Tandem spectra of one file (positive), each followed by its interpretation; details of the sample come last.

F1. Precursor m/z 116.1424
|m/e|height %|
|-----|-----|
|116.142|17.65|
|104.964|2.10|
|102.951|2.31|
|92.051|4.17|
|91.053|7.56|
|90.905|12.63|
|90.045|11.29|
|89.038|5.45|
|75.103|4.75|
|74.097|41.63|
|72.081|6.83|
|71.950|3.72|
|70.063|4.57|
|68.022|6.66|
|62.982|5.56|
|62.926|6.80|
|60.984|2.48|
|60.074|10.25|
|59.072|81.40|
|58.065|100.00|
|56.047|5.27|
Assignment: C7H18N+; most likely C7H17N as [M+H]+. No structure assigned. Class: Organonitrogen compounds. A better scan would help confirm this. (p = 0.89). It comes off at 0.5 min.
Candidates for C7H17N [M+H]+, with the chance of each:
- Tuaminoheptane, CCCCCC(C)N, p=0.20
- CCCN(CC)CC, p=0.08
- methanidyl(dipropyl)azanium, [CH2-][NH+](CCC)CCC, p=0.07
- not listed, p=0.65
Annotated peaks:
- 116.142: C7H18N+ (precursor)
- 74.097: C4H12N+ (C3H6 lost)
- 72.081: C4H10N+ (C3H8 lost)
- 58.065: C3H8N+ (C4H10 lost)

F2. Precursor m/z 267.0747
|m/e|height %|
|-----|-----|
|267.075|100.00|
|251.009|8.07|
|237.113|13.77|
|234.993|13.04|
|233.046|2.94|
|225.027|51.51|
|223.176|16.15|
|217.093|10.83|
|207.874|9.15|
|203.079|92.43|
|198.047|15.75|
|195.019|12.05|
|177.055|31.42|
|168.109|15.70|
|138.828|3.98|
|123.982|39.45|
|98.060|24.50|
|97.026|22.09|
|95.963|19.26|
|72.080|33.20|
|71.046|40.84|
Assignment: Tentative composition C10H16N2NaO3S+. A better scan would help confirm this. (p = 0.69). It comes off at 0.5 min.
Candidates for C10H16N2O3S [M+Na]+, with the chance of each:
- Cyclo(L-Pro-OMet), C[S+]([O-])CCC1NC(=O)C2CCCN2C1=O, p=0.26
- not listed, p=0.74
Annotated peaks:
- 267.075: C10H16N2NaO3S+ (precursor)
- 217.093: C10H14N2NaO2+ (H2OS lost)
- 203.079: C9H12N2NaO2+ (CH4OS lost)
- 195.019: C6H8N2NaO2S+ (C4H8O lost)
- 123.982: C3H3NNaOS+
- 98.060: C5H8NO+
- 97.026: C3H6NaO2+
- 72.080: C4H10N+

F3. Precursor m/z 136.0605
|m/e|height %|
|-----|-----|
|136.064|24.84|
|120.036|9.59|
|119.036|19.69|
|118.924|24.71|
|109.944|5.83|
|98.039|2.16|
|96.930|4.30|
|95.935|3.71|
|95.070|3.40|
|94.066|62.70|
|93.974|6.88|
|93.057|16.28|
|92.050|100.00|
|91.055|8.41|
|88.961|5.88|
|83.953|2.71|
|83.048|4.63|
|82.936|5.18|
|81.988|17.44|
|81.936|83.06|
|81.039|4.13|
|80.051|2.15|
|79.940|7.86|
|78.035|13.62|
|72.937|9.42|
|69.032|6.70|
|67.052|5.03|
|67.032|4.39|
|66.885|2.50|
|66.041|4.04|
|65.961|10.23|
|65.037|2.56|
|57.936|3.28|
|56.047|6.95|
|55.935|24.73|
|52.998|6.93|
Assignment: The ion is C5H6N5+. A better scan would help confirm this. Some main peaks are unassigned, so the spectrum may be mixed. It comes off at 0.5 min.

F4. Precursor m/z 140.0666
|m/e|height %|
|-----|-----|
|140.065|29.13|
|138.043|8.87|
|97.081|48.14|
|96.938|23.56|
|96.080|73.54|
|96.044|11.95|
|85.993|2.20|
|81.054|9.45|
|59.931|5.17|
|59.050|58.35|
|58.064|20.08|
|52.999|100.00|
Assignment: C5H11NNaO2+; most likely C5H11NO2 as [M+Na]+. No structure assigned. A better scan would help confirm this. (p = 0.75). It comes off at 0.3 min.
Annotated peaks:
- 59.050: C3H7O+ (C2H4NNaO lost)
- 58.064: C3H8N+ (C2H3NaO2 lost)
- 52.999: CH2NaO+ (C4H9NO lost)

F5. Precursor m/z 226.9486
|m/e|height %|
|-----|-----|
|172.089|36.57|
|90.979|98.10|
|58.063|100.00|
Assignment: Probably not a sample metabolite as such: salt cluster ion, C3HO4F3Na3+. A better scan would help confirm this. (p = 0.95). It comes off at 0.3 min.

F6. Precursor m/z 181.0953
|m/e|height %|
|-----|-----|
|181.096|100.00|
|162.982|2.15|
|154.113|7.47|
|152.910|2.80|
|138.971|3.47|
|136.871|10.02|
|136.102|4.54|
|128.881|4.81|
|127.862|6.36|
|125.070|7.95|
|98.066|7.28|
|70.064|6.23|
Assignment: The ion is C9H13N2O2+. A better scan would help confirm this. It comes off at 0.4 min.

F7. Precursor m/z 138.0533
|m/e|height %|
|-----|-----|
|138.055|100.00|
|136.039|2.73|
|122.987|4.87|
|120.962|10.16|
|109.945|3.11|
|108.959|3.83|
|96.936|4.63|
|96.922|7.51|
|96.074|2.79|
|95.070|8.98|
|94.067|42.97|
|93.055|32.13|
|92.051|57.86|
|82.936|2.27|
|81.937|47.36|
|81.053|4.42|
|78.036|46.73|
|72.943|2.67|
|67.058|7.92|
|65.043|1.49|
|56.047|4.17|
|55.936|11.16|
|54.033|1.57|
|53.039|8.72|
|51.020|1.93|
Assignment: The ion is C7H8NO2+. A better scan would help confirm this. It comes off at 0.2 min.

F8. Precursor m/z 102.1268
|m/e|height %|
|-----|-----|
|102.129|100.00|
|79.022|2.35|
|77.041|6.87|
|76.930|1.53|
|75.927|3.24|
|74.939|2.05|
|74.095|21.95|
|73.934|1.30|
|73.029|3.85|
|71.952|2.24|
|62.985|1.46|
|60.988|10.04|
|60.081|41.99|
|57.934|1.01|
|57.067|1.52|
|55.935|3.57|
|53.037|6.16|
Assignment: Tentative composition C6H16N+. Class: Organonitrogen compounds. (p = 0.89). It comes off at 0.4 min.
Annotated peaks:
- 102.129: C6H16N+ (precursor)
- 74.095: C4H12N+ (C2H4 lost)
- 60.081: C3H10N+ (C3H6 lost)

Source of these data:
Species: Antarctic bacteria
Instrument: Agilent QTOF
Preparation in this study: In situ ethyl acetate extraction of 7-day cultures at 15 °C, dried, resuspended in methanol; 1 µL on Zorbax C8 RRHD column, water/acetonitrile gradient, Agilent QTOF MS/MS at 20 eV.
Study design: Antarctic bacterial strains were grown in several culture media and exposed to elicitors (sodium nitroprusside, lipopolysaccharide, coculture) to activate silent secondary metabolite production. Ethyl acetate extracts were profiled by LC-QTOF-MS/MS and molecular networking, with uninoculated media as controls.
Treatment: sodium nitroprusside (SNP)
Title: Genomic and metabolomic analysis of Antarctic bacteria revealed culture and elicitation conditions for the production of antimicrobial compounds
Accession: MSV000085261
